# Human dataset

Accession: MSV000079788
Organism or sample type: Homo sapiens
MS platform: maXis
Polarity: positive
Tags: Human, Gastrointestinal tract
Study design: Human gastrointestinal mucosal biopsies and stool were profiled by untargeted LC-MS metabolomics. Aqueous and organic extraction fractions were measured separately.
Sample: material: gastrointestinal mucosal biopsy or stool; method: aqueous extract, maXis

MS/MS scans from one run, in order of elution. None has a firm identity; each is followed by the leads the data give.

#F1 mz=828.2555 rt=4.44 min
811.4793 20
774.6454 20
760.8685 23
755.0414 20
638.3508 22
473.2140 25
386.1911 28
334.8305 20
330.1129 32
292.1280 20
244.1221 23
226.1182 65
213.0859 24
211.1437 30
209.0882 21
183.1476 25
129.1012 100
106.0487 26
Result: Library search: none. No confident formula. Small ions: 106.0487 C3H8NO3+.

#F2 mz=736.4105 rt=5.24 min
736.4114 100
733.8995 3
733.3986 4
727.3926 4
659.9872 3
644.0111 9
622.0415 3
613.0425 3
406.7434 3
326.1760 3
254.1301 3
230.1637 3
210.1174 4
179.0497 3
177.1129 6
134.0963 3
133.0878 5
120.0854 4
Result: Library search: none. No confident formula. Small ions: 134.0963 C9H12N+.

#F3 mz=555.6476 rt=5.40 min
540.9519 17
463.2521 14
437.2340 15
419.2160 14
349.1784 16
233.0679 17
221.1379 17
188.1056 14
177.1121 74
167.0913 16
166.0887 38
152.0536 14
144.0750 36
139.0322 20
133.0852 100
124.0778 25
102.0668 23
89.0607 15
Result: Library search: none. No confident formula. Small ions: 144.0750 C5H10N3O2+, 89.0607 C4H9O2+.

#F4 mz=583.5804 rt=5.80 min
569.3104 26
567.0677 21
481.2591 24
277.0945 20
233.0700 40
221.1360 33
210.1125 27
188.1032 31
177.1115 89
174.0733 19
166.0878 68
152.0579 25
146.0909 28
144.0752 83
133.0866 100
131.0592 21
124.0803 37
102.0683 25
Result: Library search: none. No confident formula. Small ions: 146.0909 C5H12N3O2+, 144.0752 C5H10N3O2+.

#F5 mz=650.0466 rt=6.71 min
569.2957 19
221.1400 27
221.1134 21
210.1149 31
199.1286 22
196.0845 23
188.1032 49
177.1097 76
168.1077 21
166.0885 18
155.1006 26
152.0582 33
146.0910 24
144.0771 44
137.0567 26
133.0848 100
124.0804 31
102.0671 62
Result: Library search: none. No confident formula. Small ions: 146.0910 C5H12N3O2+.

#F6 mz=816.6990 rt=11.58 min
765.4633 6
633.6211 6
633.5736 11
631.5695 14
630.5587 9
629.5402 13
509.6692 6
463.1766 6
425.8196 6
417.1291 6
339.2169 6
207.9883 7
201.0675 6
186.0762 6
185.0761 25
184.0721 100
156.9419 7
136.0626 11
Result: A weak lead: SM 42:1;O2, C47H95N2O6P, [M+H]+. What was isolated is the M+1 isotope of that ion. Confidence 0.59.

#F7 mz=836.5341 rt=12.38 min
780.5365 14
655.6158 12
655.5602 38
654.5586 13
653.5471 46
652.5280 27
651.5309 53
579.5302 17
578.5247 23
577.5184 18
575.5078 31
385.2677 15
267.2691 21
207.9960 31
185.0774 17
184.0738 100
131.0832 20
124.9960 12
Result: A weak lead: PS 40:6, C46H78NO10P, [M+H]+. A better scan would help confirm this. Confidence 0.68.
Assigned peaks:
- 653.5471 C43H73O4+
- 579.5302 C37H71O4+
- 577.5184 C37H69O4+
- 267.2691 C18H35O+

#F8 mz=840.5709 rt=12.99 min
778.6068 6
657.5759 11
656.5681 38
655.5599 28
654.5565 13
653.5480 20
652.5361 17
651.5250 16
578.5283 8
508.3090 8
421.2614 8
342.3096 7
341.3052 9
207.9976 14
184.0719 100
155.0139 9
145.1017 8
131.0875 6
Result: Likely formula C46H82NO10P ([M+H]+, ion C46H83NO10P+). Confidence 0.94.
Assigned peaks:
- 656.5681 C39H79NO4P+
- 654.5565 C39H77NO4P+
- 341.3052 C21H41O3+
- 184.0719 C5H15NO4P+
- 145.1017 C11H13+

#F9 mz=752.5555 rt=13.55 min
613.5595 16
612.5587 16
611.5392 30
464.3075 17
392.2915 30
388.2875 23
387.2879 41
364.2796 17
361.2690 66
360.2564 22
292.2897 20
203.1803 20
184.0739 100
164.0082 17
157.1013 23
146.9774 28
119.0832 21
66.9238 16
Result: Best ion formula, uncertain: C43H79NO7P+. Confidence 0.80.
Assigned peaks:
- 611.5392 C41H71O3+
- 387.2879 C25H39O3+
- 203.1803 C15H23+
- 157.1013 C12H13+

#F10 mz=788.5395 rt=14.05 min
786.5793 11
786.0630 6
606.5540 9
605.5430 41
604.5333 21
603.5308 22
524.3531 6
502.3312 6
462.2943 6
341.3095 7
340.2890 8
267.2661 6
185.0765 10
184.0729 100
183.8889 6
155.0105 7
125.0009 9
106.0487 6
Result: A weak lead: PS 36:2, C42H78NO10P, [M+H]+. Confidence 0.56.
Assigned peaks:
- 603.5308 C39H71O4+
- 502.3312 C26H49NO6P+
- 462.2943 C23H45NO6P+
- 267.2661 C18H35O+
- 184.0729 C5H15NO4P+
- 155.0105 C3H8O5P+
- 106.0487 C3H8NO3+
